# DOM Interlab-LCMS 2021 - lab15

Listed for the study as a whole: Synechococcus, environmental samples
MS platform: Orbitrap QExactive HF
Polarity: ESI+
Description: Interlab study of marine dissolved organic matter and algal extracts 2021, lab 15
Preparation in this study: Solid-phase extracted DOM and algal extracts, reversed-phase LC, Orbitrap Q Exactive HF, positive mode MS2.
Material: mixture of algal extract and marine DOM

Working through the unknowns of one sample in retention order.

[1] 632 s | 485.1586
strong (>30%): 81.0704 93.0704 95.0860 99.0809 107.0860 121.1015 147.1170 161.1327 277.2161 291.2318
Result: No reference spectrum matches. No formula scored well. Low-mass fragments fit 161.1327 C12H17+, 147.1170 C11H15+, 121.1015 C9H13+, 107.0860 C8H11+, 99.0809 C6H11O+, 95.0860 C7H11+, 93.0704 C7H9+, 81.0704 C6H9+.

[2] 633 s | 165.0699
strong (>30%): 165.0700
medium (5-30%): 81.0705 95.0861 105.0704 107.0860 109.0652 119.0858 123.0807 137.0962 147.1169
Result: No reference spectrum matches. No formula scored well.

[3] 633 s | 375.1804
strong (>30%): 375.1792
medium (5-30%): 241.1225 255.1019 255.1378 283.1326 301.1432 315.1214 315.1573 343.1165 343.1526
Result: Likely formula C21H26O6 ([M+H]+, ion C21H27O6+).
Peak assignments: 241.1225 C16H17O2+; 255.1019 C16H15O3+; 255.1378 C17H19O2+; 283.1326 C18H19O3+; 301.1432 C18H21O4+; 375.1792 C21H27O6+ precursor

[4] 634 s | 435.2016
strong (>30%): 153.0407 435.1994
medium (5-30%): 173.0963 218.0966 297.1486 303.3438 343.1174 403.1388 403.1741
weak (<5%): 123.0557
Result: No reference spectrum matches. No formula scored well. Low-mass fragments fit 123.0557 C6H7N2O+.

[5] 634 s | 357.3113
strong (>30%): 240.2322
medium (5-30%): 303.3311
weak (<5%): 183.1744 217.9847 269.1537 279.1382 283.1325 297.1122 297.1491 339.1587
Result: Likely formula C20H40N2O3 ([M+H]+, ion C20H41N2O3+). This scan alone may not settle the call.
Peak assignments: 240.2322 C15H30NO+

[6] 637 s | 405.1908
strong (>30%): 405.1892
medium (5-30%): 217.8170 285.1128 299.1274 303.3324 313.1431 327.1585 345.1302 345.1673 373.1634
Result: Likely formula C22H28O7 ([M+H]+, ion C22H29O7+).
Peak assignments: 285.1128 C17H17O4+; 299.1274 C18H19O4+; 313.1431 C19H21O4+; 327.1585 C20H23O4+; 405.1892 C22H29O7+ precursor

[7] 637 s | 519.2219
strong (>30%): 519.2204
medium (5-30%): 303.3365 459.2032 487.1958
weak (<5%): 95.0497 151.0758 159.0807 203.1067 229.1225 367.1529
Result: Ion formula probably C27H35O10+.
Peak assignments: 95.0497 C6H7O+; 151.0758 C9H11O2+; 159.0807 C11H11O+; 203.1067 C13H15O2+; 229.1225 C15H17O2+; 459.2032 C25H31O8+; 487.1958 C26H31O9+; 519.2204 C27H35O10+ precursor

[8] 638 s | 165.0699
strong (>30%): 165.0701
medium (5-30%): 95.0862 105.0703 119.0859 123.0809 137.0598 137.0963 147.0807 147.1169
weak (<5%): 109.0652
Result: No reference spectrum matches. No formula scored well.

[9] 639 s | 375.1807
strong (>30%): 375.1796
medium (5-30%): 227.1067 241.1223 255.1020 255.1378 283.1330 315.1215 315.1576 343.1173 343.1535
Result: Likely formula C21H26O6 ([M+H]+, ion C21H27O6+).
Peak assignments: 227.1067 C15H15O2+; 241.1223 C16H17O2+; 255.1020 C16H15O3+; 255.1378 C17H19O2+; 283.1330 C18H19O3+; 343.1535 C20H23O5+; 375.1796 C21H27O6+ precursor

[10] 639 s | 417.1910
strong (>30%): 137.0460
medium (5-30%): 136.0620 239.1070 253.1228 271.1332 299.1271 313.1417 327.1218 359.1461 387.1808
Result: Ion formula probably C23H29O7+.
Peak assignments: 239.1070 C16H15O2+; 253.1228 C17H17O2+; 271.1332 C17H19O3+; 387.1808 C22H27O6+

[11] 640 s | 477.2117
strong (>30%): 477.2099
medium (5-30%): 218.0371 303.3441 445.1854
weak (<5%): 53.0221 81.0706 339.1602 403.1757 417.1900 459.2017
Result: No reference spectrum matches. No formula scored well. Mass differences fit H2O to 459.2017, CH4O to 445.1854. Low-mass fragments fit 81.0706 C6H9+.

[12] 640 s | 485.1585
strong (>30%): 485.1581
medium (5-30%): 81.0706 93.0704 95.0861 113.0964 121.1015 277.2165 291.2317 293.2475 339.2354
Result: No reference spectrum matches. No formula scored well. Low-mass fragments fit 121.1015 C9H13+, 113.0964 C7H13O+, 95.0861 C7H11+, 93.0704 C7H9+, 81.0706 C6H9+.

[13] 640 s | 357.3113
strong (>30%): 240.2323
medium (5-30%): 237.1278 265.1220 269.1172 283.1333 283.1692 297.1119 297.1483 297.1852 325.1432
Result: Likely formula C20H40N2O3 ([M+H]+, ion C20H41N2O3+).
Peak assignments: 240.2323 C15H30NO+

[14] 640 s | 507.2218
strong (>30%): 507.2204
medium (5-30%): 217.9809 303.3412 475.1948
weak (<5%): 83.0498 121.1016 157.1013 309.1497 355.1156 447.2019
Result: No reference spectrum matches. No formula scored well. Mass differences fit C2H4O2 to 447.2019. Low-mass fragments fit 157.1013 C12H13+, 121.1016 C9H13+, 83.0498 C5H7O+.

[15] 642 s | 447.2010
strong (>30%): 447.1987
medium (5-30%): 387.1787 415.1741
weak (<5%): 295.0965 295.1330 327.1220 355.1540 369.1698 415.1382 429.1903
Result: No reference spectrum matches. No formula scored well. Mass differences fit H2O to 429.1903.

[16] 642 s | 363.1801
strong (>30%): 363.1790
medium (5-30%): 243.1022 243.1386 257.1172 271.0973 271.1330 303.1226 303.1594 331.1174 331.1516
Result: Likely formula C20H26O6 ([M+H]+, ion C20H27O6+).
Peak assignments: 243.1022 C15H15O3+; 243.1386 C16H19O2+; 257.1172 C16H17O3+; 271.1330 C17H19O3+; 303.1226 C17H19O5+; 303.1594 C18H23O4+; 363.1790 C20H27O6+ precursor

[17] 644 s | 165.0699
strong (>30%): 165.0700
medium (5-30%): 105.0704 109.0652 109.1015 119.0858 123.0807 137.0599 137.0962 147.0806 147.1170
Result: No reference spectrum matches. No formula scored well.

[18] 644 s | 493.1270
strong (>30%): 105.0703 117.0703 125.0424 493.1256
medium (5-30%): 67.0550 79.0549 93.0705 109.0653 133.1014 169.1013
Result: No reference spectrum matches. Ranked ion formulas (unconfirmed): C22H25N2O9S+ (100% of fragment height). Low-mass fragments fit 169.1013 C13H13+, 133.1014 C10H13+, 117.0703 C9H9+, 109.0653 C7H9O+, 105.0703 C8H9+, 93.0705 C7H9+, 79.0549 C6H7+, 67.0550 C5H7+.

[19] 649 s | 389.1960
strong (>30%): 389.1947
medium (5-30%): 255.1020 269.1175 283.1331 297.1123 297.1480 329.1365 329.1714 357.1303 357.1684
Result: Likely formula C22H28O6 ([M+H]+, ion C22H29O6+).
Peak assignments: 255.1020 C16H15O3+; 269.1175 C17H17O3+; 283.1331 C18H19O3+; 297.1480 C19H21O3+; 389.1947 C22H29O6+ precursor

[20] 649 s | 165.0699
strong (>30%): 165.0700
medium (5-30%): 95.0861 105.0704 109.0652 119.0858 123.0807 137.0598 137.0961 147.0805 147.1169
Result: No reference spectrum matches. No formula scored well.

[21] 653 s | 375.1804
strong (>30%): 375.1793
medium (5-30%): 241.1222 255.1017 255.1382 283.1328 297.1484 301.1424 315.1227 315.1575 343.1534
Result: Likely formula C21H26O6 ([M+H]+, ion C21H27O6+).
Peak assignments: 241.1222 C16H17O2+; 255.1017 C16H15O3+; 255.1382 C17H19O2+; 283.1328 C18H19O3+; 297.1484 C19H21O3+; 315.1227 C18H19O5+; 343.1534 C20H23O5+; 375.1793 C21H27O6+ precursor

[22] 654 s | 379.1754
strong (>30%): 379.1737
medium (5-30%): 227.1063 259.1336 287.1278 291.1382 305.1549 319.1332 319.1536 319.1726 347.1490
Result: Ion formula probably C20H27O7+.
Peak assignments: 227.1063 C15H15O2+; 259.1336 C16H19O3+; 287.1278 C17H19O4+; 319.1536 C18H23O5+; 347.1490 C19H23O6+; 379.1737 C20H27O7+ precursor

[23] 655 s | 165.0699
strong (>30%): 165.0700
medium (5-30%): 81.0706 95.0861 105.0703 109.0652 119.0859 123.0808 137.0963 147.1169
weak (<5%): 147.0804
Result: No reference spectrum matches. No formula scored well.

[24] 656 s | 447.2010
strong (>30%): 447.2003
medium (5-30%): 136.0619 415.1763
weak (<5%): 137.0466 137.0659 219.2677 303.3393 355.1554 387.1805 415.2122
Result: Ion formula probably C24H31O8+.
Peak assignments: 355.1554 C21H23O5+; 387.1805 C22H27O6+; 415.1763 C23H27O7+; 447.2003 C24H31O8+ precursor

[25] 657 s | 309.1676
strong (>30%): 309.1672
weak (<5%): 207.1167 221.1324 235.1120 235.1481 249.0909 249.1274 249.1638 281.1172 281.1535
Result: Likely calcium adduct ion: CaC15H29N2S+.

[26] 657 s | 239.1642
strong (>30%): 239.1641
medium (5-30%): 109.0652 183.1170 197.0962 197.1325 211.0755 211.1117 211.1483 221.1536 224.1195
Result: Ion formula C14H23O3+; adduct and structure open.

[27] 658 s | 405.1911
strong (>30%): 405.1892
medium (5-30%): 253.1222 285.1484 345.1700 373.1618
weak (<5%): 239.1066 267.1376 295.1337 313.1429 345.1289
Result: Ion formula C22H29O7+; adduct and structure open.
Peak assignments: 239.1066 C16H15O2+; 253.1222 C17H17O2+; 267.1376 C18H19O2+; 285.1484 C18H21O3+; 295.1337 C19H19O3+; 313.1429 C19H21O4+; 345.1700 C20H25O5+; 405.1892 C22H29O7+ precursor

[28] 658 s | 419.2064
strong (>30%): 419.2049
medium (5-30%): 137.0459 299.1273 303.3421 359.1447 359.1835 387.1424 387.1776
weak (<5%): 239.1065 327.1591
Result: Ion formula C23H31O7+; adduct and structure open.
Peak assignments: 239.1065 C16H15O2+; 299.1273 C18H19O4+; 327.1591 C20H23O4+; 419.2049 C23H31O7+ precursor

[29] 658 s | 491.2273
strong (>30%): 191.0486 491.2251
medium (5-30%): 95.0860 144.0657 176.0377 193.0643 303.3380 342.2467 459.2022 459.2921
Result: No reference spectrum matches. No formula scored well. Mass differences fit CH4O to 459.2022. Low-mass fragments fit 144.0657 C6H10NO3+, 95.0860 C7H11+.

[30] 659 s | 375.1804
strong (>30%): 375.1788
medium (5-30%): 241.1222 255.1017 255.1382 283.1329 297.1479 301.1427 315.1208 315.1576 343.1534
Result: Likely formula C21H26O6 ([M+H]+, ion C21H27O6+).
Peak assignments: 241.1222 C16H17O2+; 255.1017 C16H15O3+; 255.1382 C17H19O2+; 283.1329 C18H19O3+; 297.1479 C19H21O3+; 343.1534 C20H23O5+; 375.1788 C21H27O6+ precursor

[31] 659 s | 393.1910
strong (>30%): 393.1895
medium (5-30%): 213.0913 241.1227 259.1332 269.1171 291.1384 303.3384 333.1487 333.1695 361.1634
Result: Likely formula C21H28O7 ([M+H]+, ion C21H29O7+).
Peak assignments: 213.0913 C14H13O2+; 241.1227 C16H17O2+; 259.1332 C16H19O3+; 291.1384 C20H19O2+; 333.1695 C19H25O5+; 393.1895 C21H29O7+ precursor

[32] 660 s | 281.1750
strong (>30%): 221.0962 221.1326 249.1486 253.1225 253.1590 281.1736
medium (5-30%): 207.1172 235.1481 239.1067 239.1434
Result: Ion formula probably C16H25O4+.

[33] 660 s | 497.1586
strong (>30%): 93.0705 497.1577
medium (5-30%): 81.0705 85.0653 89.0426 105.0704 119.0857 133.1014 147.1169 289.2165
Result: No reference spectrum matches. Ranked ion formulas (unconfirmed): C22H29N2O9S+ (87% of fragment height). Low-mass fragments fit 147.1169 C11H15+, 133.1014 C10H13+, 119.0857 C9H11+, 105.0704 C8H9+, 93.0705 C7H9+, 85.0653 C5H9O+, 81.0705 C6H9+.

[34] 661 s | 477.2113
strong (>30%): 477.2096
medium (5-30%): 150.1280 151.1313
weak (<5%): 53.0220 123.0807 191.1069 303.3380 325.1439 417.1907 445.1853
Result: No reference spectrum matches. No formula scored well. Mass differences fit CH4O to 445.1853, C2H4O2 to 417.1907. Low-mass fragments fit 150.1280 C10H16N+, 123.0807 C8H11O+.
